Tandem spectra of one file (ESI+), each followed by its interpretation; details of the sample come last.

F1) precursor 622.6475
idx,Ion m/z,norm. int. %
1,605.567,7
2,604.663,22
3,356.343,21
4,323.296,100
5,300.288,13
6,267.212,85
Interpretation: Tentative composition C41H84NO2+. This scan alone may not settle the call. Eluted at 68.2 min.

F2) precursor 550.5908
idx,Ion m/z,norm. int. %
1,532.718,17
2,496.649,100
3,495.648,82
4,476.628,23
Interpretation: Tentative composition C37H76NO+. This scan alone may not settle the call. Eluted at 68.2 min.

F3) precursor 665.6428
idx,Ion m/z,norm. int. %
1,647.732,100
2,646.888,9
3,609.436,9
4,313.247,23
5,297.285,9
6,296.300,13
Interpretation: Tentative composition C43H85O4+. This scan alone may not settle the call. Some main peaks are unassigned, so the spectrum may be mixed. Eluted at 68.3 min.

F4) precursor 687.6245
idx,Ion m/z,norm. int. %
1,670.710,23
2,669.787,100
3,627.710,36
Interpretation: Tentative composition C43H84NaO4+. This ion alone may not settle the call. Eluted at 68.3 min.

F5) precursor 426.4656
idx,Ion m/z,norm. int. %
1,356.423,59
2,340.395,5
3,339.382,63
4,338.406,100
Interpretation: Ion formula C28H60NO+; adduct and structure open. This scan alone may not settle the call. Eluted at 68.4 min.

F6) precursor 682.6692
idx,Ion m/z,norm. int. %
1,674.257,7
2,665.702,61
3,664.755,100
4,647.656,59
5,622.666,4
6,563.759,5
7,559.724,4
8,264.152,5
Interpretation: Tentative composition C43H88NO4+. Eluted at 68.5 min.

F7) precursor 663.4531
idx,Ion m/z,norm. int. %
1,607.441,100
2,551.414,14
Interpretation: Ion formula C42H64O4P+; adduct and structure open. This scan alone may not settle the call. Some main peaks are unassigned, so the spectrum may be mixed. Eluted at 68.6 min.

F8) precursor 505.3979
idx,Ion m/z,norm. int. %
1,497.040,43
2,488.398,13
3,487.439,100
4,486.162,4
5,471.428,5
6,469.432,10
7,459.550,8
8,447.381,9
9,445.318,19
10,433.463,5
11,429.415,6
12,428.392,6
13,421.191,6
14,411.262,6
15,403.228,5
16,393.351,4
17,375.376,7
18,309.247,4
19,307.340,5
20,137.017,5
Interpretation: Tentative composition C30H53N2O4+. This scan alone may not settle the call. Eluted at 68.6 min.

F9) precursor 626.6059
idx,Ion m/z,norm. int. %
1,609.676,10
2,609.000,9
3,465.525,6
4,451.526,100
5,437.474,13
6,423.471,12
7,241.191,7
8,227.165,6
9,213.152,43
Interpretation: Tentative composition C39H80NO4+. This scan alone may not settle the call. Eluted at 68.8 min.

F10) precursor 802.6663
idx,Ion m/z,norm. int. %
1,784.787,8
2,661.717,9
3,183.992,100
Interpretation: Tentative composition C46H93NO7P+. Likely class: Glycerophospholipids. This scan alone may not settle the call. Eluted at 68.8 min.

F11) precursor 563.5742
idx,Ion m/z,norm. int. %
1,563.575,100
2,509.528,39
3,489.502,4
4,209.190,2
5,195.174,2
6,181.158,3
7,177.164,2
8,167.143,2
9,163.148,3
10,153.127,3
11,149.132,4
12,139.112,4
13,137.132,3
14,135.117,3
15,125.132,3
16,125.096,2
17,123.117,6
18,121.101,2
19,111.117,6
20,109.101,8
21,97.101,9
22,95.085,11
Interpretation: Tentative composition C38H75O2+. This scan alone may not settle the call. Eluted at 68.8 min.

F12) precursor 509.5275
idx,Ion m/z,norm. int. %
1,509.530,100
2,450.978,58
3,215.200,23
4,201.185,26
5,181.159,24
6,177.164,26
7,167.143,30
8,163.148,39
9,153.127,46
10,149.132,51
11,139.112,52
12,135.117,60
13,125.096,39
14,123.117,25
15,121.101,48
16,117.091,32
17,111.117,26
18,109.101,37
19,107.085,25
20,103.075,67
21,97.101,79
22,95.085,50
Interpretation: [M+H]+ of C34H68O2; a weak lead is Methyl Tritriacontanoate, CCCCCCCCCCCCCCCCCCCCCCCCCCCCCCCCC(=O)OC or something close to it. Likely class: Fatty Acyls. Eluted at 68.9 min.
Chance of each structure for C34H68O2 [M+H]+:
  Methyl Tritriacontanoate, CCCCCCCCCCCCCCCCCCCCCCCCCCCCCCCCC(=O)OC 14%
  decyl tetracosanoate, CCCCCCCCCCCCCCCCCCCCCCCC(=O)OCCCCCCCCCC 8%
  octyl hexacosanoate, CCCCCCCCCCCCCCCCCCCCCCCCCC(=O)OCCCCCCCC 6%
  not listed 72%

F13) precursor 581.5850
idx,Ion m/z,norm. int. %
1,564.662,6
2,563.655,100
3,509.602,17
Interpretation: Tentative composition C38H77O3+. This ion alone may not settle the call. Some main peaks are unassigned, so the spectrum may be mixed. Eluted at 68.9 min.

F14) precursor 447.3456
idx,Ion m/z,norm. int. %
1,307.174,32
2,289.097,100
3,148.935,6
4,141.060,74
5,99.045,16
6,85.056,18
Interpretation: Tentative composition C28H47O4+. This scan alone may not settle the call. Some main peaks are unassigned, so the spectrum may be mixed. Eluted at 69.0 min.

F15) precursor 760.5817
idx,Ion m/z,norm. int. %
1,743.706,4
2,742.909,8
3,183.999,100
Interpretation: Tentative composition C42H83NO8P+. This scan alone may not settle the call. Eluted at 69.1 min.

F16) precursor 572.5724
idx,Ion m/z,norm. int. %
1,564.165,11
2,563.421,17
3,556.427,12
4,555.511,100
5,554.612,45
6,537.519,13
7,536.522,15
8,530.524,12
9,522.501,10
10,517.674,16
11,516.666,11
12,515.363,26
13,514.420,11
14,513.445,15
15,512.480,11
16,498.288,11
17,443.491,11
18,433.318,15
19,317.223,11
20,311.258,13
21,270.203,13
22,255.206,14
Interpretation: Tentative composition C37H75NNaO+. This ion alone may not settle the call. Eluted at 69.1 min.

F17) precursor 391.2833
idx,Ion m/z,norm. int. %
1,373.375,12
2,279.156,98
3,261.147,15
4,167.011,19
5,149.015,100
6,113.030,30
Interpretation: Tentative composition C24H39O4+. Some main peaks are unassigned, so the spectrum may be mixed. Eluted at 69.1 min.

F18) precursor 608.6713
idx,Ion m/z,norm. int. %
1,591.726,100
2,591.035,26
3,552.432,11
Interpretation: Tentative composition C41H86NO+. This scan alone may not settle the call. Some main peaks are unassigned, so the spectrum may be mixed. Eluted at 69.2 min.

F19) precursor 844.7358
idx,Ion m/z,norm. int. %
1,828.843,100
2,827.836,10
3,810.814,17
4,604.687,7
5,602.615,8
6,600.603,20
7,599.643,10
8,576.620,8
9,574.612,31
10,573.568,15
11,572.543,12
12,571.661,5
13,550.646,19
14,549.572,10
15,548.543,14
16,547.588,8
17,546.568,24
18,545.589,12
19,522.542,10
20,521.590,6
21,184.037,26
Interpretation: Tentative composition C53H98NO6+. Eluted at 69.2 min.

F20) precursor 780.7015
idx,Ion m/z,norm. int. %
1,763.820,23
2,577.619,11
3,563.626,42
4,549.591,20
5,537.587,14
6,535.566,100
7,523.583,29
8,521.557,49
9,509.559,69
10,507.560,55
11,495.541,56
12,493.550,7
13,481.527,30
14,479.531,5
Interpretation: Ion formula C48H94NO6+; adduct and structure open. This scan alone may not settle the call. Eluted at 69.2 min.

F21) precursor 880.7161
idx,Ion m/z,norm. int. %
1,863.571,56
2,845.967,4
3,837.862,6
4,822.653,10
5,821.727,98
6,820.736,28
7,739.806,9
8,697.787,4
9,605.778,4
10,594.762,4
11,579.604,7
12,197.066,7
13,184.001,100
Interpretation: Tentative composition C52H99NO7P+. This scan alone may not settle the call. Eluted at 69.3 min.

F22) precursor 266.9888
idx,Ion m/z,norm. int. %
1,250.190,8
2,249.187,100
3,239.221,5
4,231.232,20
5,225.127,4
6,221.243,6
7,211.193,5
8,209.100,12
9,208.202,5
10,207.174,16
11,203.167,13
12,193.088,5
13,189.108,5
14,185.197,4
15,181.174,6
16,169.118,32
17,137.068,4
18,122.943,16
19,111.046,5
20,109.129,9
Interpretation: Likely inorganic or metal-containing ion. This scan alone may not settle the call. Eluted at 69.3 min.

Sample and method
Sample origin: Homo sapiens
Mass spectrometer: LTQ Orbitrap Velos
Study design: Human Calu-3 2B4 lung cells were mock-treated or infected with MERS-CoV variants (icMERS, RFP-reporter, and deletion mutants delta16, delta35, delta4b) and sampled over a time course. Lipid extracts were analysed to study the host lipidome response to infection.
Time: 7 hours
Method: lipidomics, positive mode
Treatment: icMERS-CoV infection
Material: Calu-3 2B4 cells
Study: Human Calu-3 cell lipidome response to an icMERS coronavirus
